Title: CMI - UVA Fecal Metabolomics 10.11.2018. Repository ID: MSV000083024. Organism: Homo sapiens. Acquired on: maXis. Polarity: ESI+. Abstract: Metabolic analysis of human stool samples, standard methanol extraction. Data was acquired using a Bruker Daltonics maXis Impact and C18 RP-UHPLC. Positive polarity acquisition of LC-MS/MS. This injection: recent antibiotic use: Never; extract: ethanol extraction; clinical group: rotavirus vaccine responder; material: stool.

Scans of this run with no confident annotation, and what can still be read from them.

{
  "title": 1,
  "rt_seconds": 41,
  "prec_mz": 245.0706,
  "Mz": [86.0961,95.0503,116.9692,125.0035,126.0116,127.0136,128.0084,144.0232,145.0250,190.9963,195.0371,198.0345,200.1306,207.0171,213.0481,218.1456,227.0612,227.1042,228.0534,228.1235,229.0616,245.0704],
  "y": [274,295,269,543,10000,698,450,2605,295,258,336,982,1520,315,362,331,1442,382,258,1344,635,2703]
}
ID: Likely formula C8H12N4O3S ([M+H]+, ion C8H13N4O3S+). This scan alone may not settle the call.
Fragment ions: 126.0116 = C4H4N3S+ loss of C4H9NO3; 128.0084 = C3H2N3O3+ loss of C5H11NS; 144.0232 = C4H6N3OS+ loss of C4H7NO2; 198.0345 = C7H8N3O2S+ loss of CH5NO; 245.0704 = C8H13N4O3S+ (precursor)

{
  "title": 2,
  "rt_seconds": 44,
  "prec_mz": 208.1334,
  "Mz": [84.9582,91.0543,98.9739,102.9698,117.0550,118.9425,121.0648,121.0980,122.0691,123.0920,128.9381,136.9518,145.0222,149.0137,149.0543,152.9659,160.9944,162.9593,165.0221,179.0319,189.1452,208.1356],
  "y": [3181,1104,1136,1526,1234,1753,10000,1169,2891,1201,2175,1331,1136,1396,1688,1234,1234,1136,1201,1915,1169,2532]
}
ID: Tentative composition C12H18NO2+. Much of the strong signal is not assigned to this ion.

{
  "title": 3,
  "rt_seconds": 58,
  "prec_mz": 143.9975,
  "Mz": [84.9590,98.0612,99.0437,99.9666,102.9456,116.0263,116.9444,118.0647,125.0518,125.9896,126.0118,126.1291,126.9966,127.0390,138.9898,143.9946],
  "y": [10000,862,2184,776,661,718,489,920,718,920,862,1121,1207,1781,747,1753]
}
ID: No formula scored well. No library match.

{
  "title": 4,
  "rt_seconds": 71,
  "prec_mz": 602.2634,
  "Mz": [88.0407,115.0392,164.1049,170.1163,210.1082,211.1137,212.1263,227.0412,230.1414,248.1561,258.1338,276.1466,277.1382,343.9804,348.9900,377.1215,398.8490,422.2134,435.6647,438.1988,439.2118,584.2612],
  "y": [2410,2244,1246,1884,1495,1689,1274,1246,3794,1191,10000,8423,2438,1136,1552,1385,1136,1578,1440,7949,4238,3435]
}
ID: Fragments with one fitting formula: 115.0392 C5H7O3+. No formula scored well. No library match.

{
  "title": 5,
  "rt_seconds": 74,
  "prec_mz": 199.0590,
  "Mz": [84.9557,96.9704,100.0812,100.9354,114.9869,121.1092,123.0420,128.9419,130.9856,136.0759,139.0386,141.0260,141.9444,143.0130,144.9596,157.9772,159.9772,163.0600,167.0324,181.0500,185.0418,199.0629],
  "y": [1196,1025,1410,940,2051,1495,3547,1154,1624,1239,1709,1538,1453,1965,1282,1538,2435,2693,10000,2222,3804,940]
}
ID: Losses from the precursor: CH4O to 167.0324, C2H4O2 to 139.0386. Fragments with one fitting formula: 136.0759 C8H10NO+. Candidate ion formulas, none certain: C7H12NaO5+ 0.11. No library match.

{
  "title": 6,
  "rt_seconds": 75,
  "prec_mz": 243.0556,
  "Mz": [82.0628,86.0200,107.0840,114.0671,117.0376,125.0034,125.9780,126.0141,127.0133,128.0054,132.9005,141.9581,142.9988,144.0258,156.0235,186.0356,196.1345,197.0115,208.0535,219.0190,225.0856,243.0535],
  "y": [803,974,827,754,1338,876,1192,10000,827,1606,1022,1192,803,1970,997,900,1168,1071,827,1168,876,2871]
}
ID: No formula scored well. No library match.

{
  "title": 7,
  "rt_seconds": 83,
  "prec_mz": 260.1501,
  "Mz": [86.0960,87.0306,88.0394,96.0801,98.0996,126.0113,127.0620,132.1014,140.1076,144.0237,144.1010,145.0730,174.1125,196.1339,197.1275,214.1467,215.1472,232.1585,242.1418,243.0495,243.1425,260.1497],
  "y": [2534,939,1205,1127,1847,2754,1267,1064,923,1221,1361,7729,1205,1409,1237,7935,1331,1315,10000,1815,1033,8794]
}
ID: Likely formula C12H21NO5 ([M+H]+, ion C12H22NO5+).

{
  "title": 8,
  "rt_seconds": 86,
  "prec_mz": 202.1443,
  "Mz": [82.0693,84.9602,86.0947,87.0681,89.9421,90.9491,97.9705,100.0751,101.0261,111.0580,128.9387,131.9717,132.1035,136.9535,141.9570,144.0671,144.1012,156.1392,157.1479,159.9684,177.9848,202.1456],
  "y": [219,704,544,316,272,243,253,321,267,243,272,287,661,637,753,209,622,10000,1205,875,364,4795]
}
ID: Likely formula C10H19NO3 ([M+H]+, ion C10H20NO3+).
Fragment ions: 144.1012 = C7H14NO2+ loss of C3H6O; 156.1392 = C9H18NO+ loss of CH2O2; 202.1456 = C10H20NO3+ (precursor)

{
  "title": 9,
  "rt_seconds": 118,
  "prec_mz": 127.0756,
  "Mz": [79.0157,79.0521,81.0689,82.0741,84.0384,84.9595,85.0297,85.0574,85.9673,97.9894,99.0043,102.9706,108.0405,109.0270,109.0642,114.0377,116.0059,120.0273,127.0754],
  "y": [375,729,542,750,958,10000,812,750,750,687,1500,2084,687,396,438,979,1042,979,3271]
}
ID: Tentative composition C7H11O2+. Much of the strong signal is not assigned to this ion.

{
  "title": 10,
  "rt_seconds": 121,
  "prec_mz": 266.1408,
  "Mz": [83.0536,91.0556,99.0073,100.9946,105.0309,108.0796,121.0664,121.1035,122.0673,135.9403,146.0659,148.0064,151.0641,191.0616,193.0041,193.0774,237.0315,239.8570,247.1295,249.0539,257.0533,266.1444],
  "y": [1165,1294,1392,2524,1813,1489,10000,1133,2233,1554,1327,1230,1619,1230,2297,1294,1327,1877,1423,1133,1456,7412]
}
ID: No formula scored well. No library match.

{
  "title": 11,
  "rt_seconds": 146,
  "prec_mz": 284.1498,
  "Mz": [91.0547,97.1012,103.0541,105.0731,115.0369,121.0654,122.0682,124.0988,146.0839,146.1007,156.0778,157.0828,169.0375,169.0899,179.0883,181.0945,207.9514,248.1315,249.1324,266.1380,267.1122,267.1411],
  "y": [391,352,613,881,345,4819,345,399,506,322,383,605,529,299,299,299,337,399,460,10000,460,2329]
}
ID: Likely formula C14H21NO5 ([M+H]+, ion C14H22NO5+). This scan alone may not settle the call.
Possible structures for C14H21NO5 [M+H]+ (probability): 3,4,5,6-tetrahydroxy-2-(2-phenylethylamino)hexanal, O=CC(NCCc1ccccc1)C(O)C(O)C(O)CO (40%); not listed (60%)
Fragment ions: 103.0541 = C8H7+ loss of C6H15NO5; 121.0654 = C8H9O+ loss of C6H13NO4; 266.1380 = C14H20NO4+ loss of H2O

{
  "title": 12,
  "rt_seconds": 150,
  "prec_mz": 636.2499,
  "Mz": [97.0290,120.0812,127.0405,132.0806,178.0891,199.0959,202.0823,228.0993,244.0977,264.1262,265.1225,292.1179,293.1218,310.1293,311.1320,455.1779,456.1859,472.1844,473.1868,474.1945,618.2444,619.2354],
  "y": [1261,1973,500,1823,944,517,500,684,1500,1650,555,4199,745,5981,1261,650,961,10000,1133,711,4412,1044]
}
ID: Likely formula C27H41NO16 ([M+H]+, ion C27H42NO16+).

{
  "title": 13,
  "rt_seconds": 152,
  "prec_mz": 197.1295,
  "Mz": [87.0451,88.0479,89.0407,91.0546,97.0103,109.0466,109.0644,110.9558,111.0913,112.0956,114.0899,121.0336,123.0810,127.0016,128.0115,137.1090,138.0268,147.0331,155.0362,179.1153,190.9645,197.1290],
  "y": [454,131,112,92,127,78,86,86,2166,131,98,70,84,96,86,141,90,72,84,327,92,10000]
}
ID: Likely formula C10H16N2O2 ([M+H]+, ion C10H17N2O2+).
Fragment ions: 87.0451 = C4H7O2+ loss of C6H10N2; 91.0546 = C7H7+ loss of C3H10N2O2; 111.0913 = C6H11N2+ loss of C4H6O2; 197.1290 = C10H17N2O2+ (precursor)

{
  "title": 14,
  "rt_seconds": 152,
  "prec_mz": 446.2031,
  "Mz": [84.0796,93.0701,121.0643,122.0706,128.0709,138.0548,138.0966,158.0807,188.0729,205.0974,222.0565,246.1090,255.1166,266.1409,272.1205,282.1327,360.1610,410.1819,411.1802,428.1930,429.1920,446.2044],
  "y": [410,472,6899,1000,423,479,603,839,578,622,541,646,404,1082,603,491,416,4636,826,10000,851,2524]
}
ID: Losses from the precursor: H2O to 428.1930, 2 H2O to 410.1819. No formula scored well. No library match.

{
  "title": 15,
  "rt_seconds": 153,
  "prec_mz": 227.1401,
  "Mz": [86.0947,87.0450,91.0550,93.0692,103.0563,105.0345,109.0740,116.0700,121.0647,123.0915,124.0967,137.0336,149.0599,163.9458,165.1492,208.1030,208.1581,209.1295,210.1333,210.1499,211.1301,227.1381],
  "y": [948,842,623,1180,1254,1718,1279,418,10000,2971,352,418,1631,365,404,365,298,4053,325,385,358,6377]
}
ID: Tentative composition C11H19N2O3+.
Fragment ions: 87.0450 = C4H7O2+ loss of C7H12N2O; 91.0550 = C7H7+ loss of C4H12N2O3; 93.0692 = C7H9+ loss of C4H10N2O3; 105.0345 = C7H5O+ loss of C4H14N2O2; 116.0700 = C5H10NO2+ loss of C6H9NO; 121.0647 = C8H9O+ loss of C3H10N2O2; 123.0915 = C7H11N2+ loss of C4H8O3; 149.0599 = C9H9O2+ loss of C2H10N2O; 209.1295 = C11H17N2O2+ loss of H2O; 227.1381 = C11H19N2O3+ (precursor)

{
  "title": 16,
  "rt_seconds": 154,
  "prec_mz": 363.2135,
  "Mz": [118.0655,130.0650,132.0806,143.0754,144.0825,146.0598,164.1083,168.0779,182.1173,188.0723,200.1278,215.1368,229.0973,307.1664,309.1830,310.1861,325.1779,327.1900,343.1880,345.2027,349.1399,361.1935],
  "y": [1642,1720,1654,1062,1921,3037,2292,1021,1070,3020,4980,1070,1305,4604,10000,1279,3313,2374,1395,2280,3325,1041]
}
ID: Likely formula C16H30N2O7 ([M+H]+, ion C16H31N2O7+).

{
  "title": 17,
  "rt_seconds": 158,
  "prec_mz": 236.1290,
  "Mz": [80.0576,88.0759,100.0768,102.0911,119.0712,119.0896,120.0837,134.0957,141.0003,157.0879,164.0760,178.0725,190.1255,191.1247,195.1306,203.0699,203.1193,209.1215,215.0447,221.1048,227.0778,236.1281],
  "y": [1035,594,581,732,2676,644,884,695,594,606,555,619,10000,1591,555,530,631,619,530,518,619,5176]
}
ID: Tentative composition C13H18NO3+.

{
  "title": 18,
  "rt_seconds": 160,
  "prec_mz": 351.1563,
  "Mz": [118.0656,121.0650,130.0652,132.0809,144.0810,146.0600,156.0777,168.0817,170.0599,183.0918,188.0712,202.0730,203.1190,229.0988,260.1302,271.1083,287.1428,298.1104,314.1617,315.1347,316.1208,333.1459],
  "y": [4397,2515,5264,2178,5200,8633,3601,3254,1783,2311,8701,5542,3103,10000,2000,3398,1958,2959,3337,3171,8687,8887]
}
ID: Likely formula C17H22N2O6 ([M+H]+, ion C17H23N2O6+).
Fragment ions: 118.0656 = C8H8N+; 121.0650 = C8H9O+; 130.0652 = C9H8N+; 132.0809 = C9H10N+; 144.0810 = C10H10N+; 146.0600 = C9H8NO+; 168.0817 = C12H10N+ loss of C5H13NO6; 170.0599 = C11H8NO+ loss of C6H15NO5; 183.0918 = C12H11N2+ loss of C5H12O6; 188.0712 = C11H10NO2+ loss of C6H13NO4; 202.0730 = C11H10N2O2+•; 203.1190 = C12H15N2O+ loss of C5H8O5; 271.1083 = C15H15N2O3+ loss of C2H8O3; 315.1347 = C17H19N2O4+ loss of 2 H2O; 333.1459 = C17H21N2O5+ loss of H2O

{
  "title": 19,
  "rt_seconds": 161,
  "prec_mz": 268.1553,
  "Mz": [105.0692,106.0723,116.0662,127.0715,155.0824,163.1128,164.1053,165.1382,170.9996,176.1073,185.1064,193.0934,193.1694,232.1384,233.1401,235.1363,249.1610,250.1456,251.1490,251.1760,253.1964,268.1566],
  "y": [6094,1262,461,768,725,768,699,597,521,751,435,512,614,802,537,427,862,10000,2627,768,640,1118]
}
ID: Tentative composition C14H22NO4+.

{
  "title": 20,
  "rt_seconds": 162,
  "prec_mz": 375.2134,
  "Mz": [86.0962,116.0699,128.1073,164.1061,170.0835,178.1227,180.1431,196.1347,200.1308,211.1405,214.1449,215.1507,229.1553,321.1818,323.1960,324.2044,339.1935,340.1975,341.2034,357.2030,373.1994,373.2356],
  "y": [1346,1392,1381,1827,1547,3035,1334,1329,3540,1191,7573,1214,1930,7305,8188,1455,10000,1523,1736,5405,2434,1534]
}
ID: The ion is C17H31N2O7+. May be an in-source fragment.
Fragment ions: 86.0962 = C5H12N+; 116.0699 = C5H10NO2+; 128.1073 = C7H14NO+; 170.0835 = C11H10N2+•; 178.1227 = C11H16NO+ loss of C6H15NO6; 200.1308 = C13H16N2+•; 214.1449 = C11H20NO3+ loss of C6H11NO4; 229.1553 = C11H21N2O3+ loss of C6H10O4; 321.1818 = C17H25N2O4+ loss of 3 H2O; 357.2030 = C17H29N2O6+ loss of H2O

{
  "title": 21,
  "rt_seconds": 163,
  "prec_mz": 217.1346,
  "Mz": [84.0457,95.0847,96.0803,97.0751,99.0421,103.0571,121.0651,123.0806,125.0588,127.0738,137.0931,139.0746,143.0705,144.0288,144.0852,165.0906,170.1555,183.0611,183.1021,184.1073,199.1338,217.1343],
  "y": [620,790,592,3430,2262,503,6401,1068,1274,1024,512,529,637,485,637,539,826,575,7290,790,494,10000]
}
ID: Fragments with one fitting formula: 123.0806 C8H11O+, 121.0651 C8H9O+, 96.0803 C6H10N+. No formula scored well. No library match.

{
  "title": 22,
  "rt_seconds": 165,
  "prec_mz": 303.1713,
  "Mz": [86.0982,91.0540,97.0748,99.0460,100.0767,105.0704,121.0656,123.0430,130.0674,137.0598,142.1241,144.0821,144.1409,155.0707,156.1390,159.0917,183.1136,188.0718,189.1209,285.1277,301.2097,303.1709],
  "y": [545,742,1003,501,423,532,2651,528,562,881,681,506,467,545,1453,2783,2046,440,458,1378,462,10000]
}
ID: Likely formula C17H22N2O3 ([M+H]+, ion C17H23N2O3+).
Fragment ions: 91.0540 = C7H7+; 100.0767 = C5H10NO+; 105.0704 = C8H9+ loss of C9H14N2O3; 121.0656 = C8H9O+ loss of C9H14N2O2; 137.0598 = C8H9O2+ loss of C9H14N2O; 155.0707 = C8H11O3+ loss of C9H12N2; 156.1390 = C9H18NO+ loss of C8H5NO2; 159.0917 = C10H11N2+ loss of C7H12O3; 183.1136 = C9H15N2O2+ loss of C8H8O; 188.0718 = C11H10NO2+ loss of C6H13NO; 303.1709 = C17H23N2O3+ (precursor)
